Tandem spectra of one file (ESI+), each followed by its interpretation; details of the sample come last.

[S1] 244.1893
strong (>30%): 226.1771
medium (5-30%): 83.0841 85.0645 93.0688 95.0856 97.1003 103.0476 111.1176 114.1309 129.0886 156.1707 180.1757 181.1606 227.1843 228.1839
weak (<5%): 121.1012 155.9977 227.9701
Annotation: Likely formula C13H25NO3 ([M+H]+, ion C13H26NO3+). Observed at 188 s.

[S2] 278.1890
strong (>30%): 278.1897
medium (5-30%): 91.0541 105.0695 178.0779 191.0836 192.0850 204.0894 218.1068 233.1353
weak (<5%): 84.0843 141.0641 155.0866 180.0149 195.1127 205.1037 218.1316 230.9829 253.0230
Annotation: Ion formula C20H24N+; adduct and structure open. Observed at 185 s.

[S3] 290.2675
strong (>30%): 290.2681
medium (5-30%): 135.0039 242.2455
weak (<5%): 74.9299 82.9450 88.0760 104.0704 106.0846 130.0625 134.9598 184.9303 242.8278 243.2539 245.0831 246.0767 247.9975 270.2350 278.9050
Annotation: Tentative composition C16H36NO3+. A better scan would help confirm this. Observed at 211 s.

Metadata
Study organism: Escherichia coli
Instrument: maXis 4G
Medium: tryptic soy broth
Extract: solid-phase extraction, methanol eluate
Material: culture supernatant
Study: AMG Bloom Attack
